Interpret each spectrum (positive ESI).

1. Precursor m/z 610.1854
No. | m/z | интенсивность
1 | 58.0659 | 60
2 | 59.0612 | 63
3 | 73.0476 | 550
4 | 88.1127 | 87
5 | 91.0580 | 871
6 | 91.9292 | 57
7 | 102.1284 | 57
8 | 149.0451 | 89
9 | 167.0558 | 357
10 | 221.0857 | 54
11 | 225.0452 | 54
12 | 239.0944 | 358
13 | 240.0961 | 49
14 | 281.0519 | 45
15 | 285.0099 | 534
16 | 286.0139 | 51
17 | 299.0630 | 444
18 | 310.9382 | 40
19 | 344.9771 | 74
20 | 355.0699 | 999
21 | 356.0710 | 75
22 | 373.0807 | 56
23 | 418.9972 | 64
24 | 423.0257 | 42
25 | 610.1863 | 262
Reads as siloxane background ion. Confidence 0.95. Retention 1034 s.

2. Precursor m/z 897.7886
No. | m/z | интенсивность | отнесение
1 | 67.0552 | 111 | C5H7+
2 | 69.0709 | 44 | C5H9+
3 | 71.0865 | 41 | C5H11+
4 | 81.0706 | 151 | C6H9+
5 | 83.0866 | 85 | C6H11+
6 | 85.1021 | 41 | C6H13+
7 | 91.9318 | 188 | 
8 | 93.0709 | 30 | C7H9+
9 | 95.0862 | 176 | C7H11+
10 | 97.1019 | 86 | C7H13+
11 | 109.1022 | 45 | C8H13+
12 | 121.1018 | 24 | C9H13+
13 | 123.1178 | 77 | C9H15+
14 | 160.1080 | 21 | 
15 | 177.1992 | 22 | 
16 | 203.0072 | 19 | 
17 | 249.8829 | 21 | 
18 | 273.7702 | 19 | 
19 | 287.7852 | 20 | 
20 | 377.8059 | 21 | 
21 | 508.6620 | 24 | 
22 | 593.5512 | 46 | 
23 | 599.5099 | 88 | 
24 | 601.5210 | 87 | 
25 | 613.5198 | 22 | C38H70NaO4+
26 | 727.8499 | 24 | 
27 | 752.2909 | 24 | 
28 | 897.7906 | 999 | C56H106NaO6+ (precursor)
Tentative composition C56H106NaO6+. Confidence 0.57. Retention 1035 s.

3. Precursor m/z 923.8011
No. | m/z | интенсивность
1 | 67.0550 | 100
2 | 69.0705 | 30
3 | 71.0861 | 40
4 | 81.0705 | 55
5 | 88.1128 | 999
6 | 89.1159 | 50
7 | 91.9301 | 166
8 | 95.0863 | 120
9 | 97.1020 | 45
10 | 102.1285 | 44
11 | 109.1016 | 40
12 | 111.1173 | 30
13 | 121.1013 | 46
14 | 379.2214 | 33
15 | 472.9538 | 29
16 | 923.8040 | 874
Tentative composition C58H108NaO6+. A better scan would help confirm this. Some main peaks are unassigned, so the spectrum may be mixed. Retention 1035 s.

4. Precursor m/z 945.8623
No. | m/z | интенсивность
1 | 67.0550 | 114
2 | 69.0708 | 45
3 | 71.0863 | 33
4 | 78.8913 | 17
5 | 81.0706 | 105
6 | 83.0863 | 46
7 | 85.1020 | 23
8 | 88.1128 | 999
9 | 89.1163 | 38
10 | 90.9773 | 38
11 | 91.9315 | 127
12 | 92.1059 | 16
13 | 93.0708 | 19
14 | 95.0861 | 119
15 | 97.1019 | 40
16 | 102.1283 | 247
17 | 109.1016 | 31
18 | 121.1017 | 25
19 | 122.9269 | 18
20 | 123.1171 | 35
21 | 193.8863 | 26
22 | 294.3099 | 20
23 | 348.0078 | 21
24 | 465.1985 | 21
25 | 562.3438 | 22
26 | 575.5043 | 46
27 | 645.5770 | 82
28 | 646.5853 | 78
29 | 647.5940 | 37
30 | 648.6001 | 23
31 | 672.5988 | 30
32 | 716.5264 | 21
The ion is C60H114NO6+. Likely class: Glycerolipids. The selected precursor is its M+1 isotope peak. Confidence 0.91. Retention 1036 s.

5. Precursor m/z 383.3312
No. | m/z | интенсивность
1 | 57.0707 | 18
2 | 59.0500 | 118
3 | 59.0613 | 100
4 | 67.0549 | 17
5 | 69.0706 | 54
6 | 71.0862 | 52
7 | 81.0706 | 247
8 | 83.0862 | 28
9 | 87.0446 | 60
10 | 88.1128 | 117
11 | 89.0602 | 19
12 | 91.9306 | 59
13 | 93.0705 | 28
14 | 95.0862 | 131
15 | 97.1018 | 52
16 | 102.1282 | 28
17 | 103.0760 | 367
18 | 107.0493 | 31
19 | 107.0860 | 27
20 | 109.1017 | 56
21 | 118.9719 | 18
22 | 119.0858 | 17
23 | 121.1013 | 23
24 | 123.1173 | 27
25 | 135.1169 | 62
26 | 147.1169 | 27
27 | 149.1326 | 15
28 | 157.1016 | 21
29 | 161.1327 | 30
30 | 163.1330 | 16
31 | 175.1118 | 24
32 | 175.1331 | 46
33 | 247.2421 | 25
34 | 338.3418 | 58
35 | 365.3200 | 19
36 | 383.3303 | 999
The ion is C27H43O+. A better scan would help confirm this. Retention 1036 s.

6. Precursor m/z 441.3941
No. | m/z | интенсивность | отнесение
1 | 55.0552 | 72 | C4H7+
2 | 57.0708 | 301 | C4H9+
3 | 59.0613 | 999 | 
4 | 71.0863 | 424 | C5H11+
5 | 83.0498 | 90 | C5H7O+
6 | 84.0538 | 22 | 
7 | 85.1019 | 208 | C6H13+
8 | 87.0447 | 38 | 
9 | 87.9776 | 22 | 
10 | 88.1129 | 186 | 
11 | 90.9776 | 28 | 
12 | 91.9315 | 103 | 
13 | 95.0988 | 20 | 
14 | 101.0603 | 410 | C5H9O2+
15 | 102.1285 | 91 | 
16 | 103.1316 | 23 | 
17 | 111.0447 | 326 | C6H7O2+
18 | 129.0551 | 351 | C6H9O3+
19 | 147.0652 | 230 | C6H11O4+
20 | 193.0829 | 20 | 
21 | 213.9558 | 19 | 
22 | 241.1811 | 34 | 
23 | 296.1577 | 19 | 
24 | 311.2587 | 85 | C19H35O3+
Likely formula C27H52O4 ([M+H]+, ion C27H53O4+). Likely class: Fatty Acyls. Confidence 0.90. Retention 1037 s.
Structure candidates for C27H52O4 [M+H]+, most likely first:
  0.14 CCCCCCCCCCCCCOC(=O)CCCCC(=O)OCCCCCCCC (in silico)
  0.86 something else

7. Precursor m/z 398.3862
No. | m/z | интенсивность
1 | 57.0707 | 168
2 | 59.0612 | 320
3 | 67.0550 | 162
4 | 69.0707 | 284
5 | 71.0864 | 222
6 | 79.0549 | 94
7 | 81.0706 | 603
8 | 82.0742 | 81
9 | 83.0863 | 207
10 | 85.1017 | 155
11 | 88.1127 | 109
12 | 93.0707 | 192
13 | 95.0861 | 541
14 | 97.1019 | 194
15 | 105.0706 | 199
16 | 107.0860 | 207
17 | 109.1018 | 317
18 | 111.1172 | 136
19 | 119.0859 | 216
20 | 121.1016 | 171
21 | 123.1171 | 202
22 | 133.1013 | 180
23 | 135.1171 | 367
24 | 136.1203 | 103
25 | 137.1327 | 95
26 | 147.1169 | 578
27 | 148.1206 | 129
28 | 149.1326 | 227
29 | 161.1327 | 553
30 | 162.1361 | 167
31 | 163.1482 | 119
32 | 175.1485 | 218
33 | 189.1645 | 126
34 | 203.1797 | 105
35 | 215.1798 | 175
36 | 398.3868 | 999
By mass alone: 121.1016 C9H13+, 119.0859 C9H11+, 111.1172 C8H15+, 109.1018 C8H13+, 107.0860 C8H11+, 105.0706 C8H9+, 97.1019 C7H13+, 95.0861 C7H11+, 93.0707 C7H9+, 88.1127 C5H14N+, 85.1017 C6H13+, 83.0863 C6H11+, 81.0706 C6H9+, 79.0549 C6H7+, 71.0864 C5H11+, 69.0707 C5H9+, 67.0550 C5H7+, 59.0612 C2H7N2+, 57.0707 C4H9+. Retention 1037 s.

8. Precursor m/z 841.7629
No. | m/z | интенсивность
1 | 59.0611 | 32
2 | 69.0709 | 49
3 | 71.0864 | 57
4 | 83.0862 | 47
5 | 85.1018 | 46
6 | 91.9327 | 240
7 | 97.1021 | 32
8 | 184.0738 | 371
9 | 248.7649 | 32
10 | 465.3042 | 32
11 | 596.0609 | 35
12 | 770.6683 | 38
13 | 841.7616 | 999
By mass alone: 97.1021 C7H13+, 85.1018 C6H13+, 83.0862 C6H11+, 71.0864 C5H11+, 69.0709 C5H9+, 59.0611 C2H7N2+. Retention 1038 s.

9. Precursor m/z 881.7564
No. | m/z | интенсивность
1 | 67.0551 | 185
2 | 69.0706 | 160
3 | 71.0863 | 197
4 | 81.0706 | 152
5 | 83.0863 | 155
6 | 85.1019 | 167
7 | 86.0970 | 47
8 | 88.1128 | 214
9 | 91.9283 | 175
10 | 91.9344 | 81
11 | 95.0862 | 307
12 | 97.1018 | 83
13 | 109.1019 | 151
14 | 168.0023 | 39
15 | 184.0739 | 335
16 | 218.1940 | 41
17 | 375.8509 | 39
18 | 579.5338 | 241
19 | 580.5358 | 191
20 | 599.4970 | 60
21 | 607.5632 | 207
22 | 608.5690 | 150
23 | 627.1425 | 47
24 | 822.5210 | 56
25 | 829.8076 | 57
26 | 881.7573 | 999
By mass alone: 109.1019 C8H13+, 97.1018 C7H13+, 95.0862 C7H11+, 88.1128 C5H14N+, 86.0970 C5H12N+, 85.1019 C6H13+, 83.0863 C6H11+, 81.0706 C6H9+, 71.0863 C5H11+, 69.0706 C5H9+, 67.0551 C5H7+. Retention 1038 s.

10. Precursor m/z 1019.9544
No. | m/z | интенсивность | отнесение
1 | 71.0864 | 38 | 
2 | 79.0549 | 47 | C6H7+
3 | 81.0706 | 199 | C6H9+
4 | 83.0863 | 77 | C6H11+
5 | 91.0549 | 51 | C7H7+
6 | 93.0705 | 93 | C7H9+
7 | 95.0862 | 218 | C7H11+
8 | 97.1018 | 63 | C7H13+
9 | 105.0705 | 102 | C8H9+
10 | 107.0861 | 95 | C8H11+
11 | 109.1017 | 193 | C8H13+
12 | 111.1172 | 41 | C8H15+
13 | 119.0860 | 91 | C9H11+
14 | 121.1016 | 102 | C9H13+
15 | 123.1172 | 86 | C9H15+
16 | 133.1015 | 97 | C10H13+
17 | 135.1171 | 174 | C10H15+
18 | 137.1324 | 33 | 
19 | 147.1171 | 288 | C11H15+
20 | 149.1327 | 114 | C11H17+
21 | 159.1171 | 32 | 
22 | 161.1327 | 246 | C12H17+
23 | 163.1483 | 36 | 
24 | 175.1484 | 114 | C13H19+
25 | 189.1642 | 54 | C14H21+
26 | 201.1637 | 33 | 
27 | 203.1798 | 42 | C15H23+
28 | 215.1797 | 61 | C16H23+
29 | 229.1952 | 36 | 
30 | 233.2268 | 40 | C17H29+
31 | 243.2109 | 56 | C18H27+
32 | 257.2269 | 38 | 
33 | 259.2424 | 47 | C19H31+
34 | 287.2738 | 35 | 
35 | 369.3520 | 999 | C27H45+
36 | 370.3552 | 167 | 
Tentatively CC(C)CCCC(C)C1CCC2C3CC=C4CC(CCCCCCCCC=CCCCCCCCC(=O)OC5CCC6(C)C(=CCC7C6CCC6(C)C(C(C)CCCC(C)C)CCC76)C5)CCC4(C)C3CCC12C or a related isomer (C72H122O2, [M+H]+). A better scan would help confirm this. Confidence 0.58. Retention 1039 s.
Structure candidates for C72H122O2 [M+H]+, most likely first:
  0.58 CC(C)CCCC(C)C1CCC2C3CC=C4CC(CCCCCCCCC=CCCCCCCCC(=O)OC5CCC6(C)C(=CCC7C6CCC6(C)C(C(C)CCCC(C)C)CCC76)C5)CCC4(C)C3CCC12C
  0.42 something else

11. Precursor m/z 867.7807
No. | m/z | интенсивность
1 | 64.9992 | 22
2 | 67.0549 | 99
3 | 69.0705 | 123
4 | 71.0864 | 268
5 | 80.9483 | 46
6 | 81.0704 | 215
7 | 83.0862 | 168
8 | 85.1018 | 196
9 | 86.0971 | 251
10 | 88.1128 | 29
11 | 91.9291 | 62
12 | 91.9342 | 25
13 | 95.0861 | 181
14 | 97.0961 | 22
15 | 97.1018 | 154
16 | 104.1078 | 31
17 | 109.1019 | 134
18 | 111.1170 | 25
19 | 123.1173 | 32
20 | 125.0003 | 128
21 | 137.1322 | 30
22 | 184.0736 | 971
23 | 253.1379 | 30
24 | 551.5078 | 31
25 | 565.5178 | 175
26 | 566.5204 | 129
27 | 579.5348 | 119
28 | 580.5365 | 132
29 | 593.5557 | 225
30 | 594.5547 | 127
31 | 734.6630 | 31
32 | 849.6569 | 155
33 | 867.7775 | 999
By mass alone: 109.1019 C8H13+, 97.1018 C7H13+, 95.0861 C7H11+, 86.0971 C5H12N+, 85.1018 C6H13+, 83.0862 C6H11+, 81.0704 C6H9+, 71.0864 C5H11+, 69.0705 C5H9+, 67.0549 C5H7+. Retention 1039 s.

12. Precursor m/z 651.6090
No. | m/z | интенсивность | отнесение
1 | 57.0708 | 43 | C4H9+
2 | 59.0613 | 42 | 
3 | 67.0551 | 108 | C5H7+
4 | 69.0707 | 78 | C5H9+
5 | 71.0864 | 45 | C5H11+
6 | 79.0550 | 84 | C6H7+
7 | 81.0707 | 999 | C6H9+
8 | 82.0740 | 33 | 
9 | 83.0865 | 69 | C6H11+
10 | 91.0549 | 41 | C7H7+
11 | 93.0706 | 158 | C7H9+
12 | 95.0863 | 221 | C7H11+
13 | 97.1019 | 67 | C7H13+
14 | 105.0704 | 40 | C8H9+
15 | 107.0861 | 100 | C8H11+
16 | 109.1017 | 136 | C8H13+
17 | 119.0860 | 38 | 
18 | 121.1017 | 61 | C9H13+
19 | 123.1171 | 66 | C9H15+
20 | 133.1016 | 58 | C10H13+
21 | 135.1173 | 91 | C10H15+
22 | 137.1327 | 37 | 
23 | 147.1174 | 65 | C11H15+
24 | 149.1329 | 48 | C11H17+
25 | 161.1330 | 56 | C12H17+
26 | 163.1479 | 40 | 
27 | 175.1484 | 44 | C13H19+
28 | 189.1641 | 39 | 
29 | 237.1852 | 32 | 
30 | 243.2109 | 38 | 
31 | 363.3265 | 318 | C24H43O2+
32 | 364.3287 | 40 | 
33 | 369.3526 | 217 | C27H45+
34 | 370.3554 | 47 | 
35 | 375.3264 | 59 | C25H43O2+
36 | 651.6074 | 128 | C45H79O2+ (precursor)
Tentatively the lipid CE 18:1 (C45H78O2, [M+H]+). Confidence 0.59. Retention 1040 s.

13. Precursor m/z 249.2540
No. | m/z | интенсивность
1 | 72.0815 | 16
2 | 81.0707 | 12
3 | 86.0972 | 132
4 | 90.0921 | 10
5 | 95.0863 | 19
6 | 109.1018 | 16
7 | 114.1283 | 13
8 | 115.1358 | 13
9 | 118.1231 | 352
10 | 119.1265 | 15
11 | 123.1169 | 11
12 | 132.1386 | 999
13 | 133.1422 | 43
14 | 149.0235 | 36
By mass alone: 132.1386 C7H18NO+, 118.1231 C6H16NO+. Retention 1041 s.

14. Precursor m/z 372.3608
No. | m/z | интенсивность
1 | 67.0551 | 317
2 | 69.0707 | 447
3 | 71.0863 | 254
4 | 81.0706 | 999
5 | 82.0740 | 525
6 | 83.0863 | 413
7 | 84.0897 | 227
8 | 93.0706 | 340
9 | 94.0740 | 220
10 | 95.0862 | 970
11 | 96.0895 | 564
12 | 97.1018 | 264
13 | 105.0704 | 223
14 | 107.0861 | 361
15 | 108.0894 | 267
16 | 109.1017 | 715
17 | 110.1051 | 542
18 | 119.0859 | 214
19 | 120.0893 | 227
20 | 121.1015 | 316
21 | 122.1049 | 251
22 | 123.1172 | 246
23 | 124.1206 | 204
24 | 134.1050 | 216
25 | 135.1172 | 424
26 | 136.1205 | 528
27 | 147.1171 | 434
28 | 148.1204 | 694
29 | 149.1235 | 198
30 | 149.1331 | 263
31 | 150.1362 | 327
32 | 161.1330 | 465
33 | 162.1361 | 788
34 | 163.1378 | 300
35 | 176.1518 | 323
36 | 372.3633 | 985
By mass alone: 149.1331 C11H17+, 123.1172 C9H15+, 119.0859 C9H11+, 109.1017 C8H13+, 107.0861 C8H11+, 105.0704 C8H9+, 97.1018 C7H13+, 95.0862 C7H11+, 93.0706 C7H9+, 83.0863 C6H11+, 81.0706 C6H9+, 71.0863 C5H11+, 69.0707 C5H9+, 67.0551 C5H7+. Retention 1041 s.

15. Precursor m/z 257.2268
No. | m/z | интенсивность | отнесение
1 | 59.0612 | 40 | 
2 | 67.0550 | 63 | C5H7+
3 | 69.0706 | 53 | C5H9+
4 | 79.0550 | 40 | 
5 | 80.9486 | 51 | 
6 | 81.0706 | 152 | C6H9+
7 | 83.0865 | 35 | 
8 | 90.9771 | 24 | 
9 | 91.0548 | 34 | 
10 | 93.0705 | 93 | C7H9+
11 | 95.0862 | 211 | C7H11+
12 | 104.9928 | 11 | 
13 | 105.0704 | 88 | C8H9+
14 | 106.0659 | 51 | 
15 | 107.0861 | 91 | C8H11+
16 | 107.9676 | 41 | 
17 | 109.1017 | 172 | C8H13+
18 | 119.0860 | 55 | C9H11+
19 | 121.1017 | 121 | C9H13+
20 | 123.1173 | 47 | C9H15+
21 | 133.1015 | 77 | C10H13+
22 | 135.1171 | 190 | C10H15+
23 | 145.1014 | 22 | 
24 | 147.1171 | 204 | C11H15+
25 | 148.1200 | 22 | 
26 | 149.1328 | 119 | C11H17+
27 | 159.1175 | 21 | 
28 | 161.1328 | 209 | C12H17+ (loss of C7H12)
29 | 162.1360 | 27 | 
30 | 163.1485 | 33 | 
31 | 173.1327 | 32 | 
32 | 175.1483 | 149 | C13H19+ (loss of C6H10)
33 | 187.1481 | 51 | C14H19+ (loss of C5H10)
34 | 198.1857 | 999 | 
35 | 201.1643 | 84 | C15H21+ (loss of C4H8)
36 | 257.2267 | 980 | C19H29+ (precursor)
The ion is C19H29+. Confidence 0.97. Retention 1041 s.
Structure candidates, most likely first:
  0.21 CC12C=CCC1C1CC=C3CCCCC3(C)C1CC2 as [M+H]+
  0.07 Androstenol, CC12C=CCC1C1CCC3CC(O)CCC3(C)C1CC2 as [M+H-H2O]+
  0.06 Androstane-3,17-diol, CC12CCC3C(CCC4CC(O)CCC43C)C1CCC2O as [M+H-2H2O]+
  0.04 CC12CCCC=C1CCC1C2CCC2(C)C(O)CCC12 as [M+H-H2O]+
  0.62 something else

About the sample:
Organism or sample type: Homo sapiens
Mass spectrometer: Q-Exactive
Preparation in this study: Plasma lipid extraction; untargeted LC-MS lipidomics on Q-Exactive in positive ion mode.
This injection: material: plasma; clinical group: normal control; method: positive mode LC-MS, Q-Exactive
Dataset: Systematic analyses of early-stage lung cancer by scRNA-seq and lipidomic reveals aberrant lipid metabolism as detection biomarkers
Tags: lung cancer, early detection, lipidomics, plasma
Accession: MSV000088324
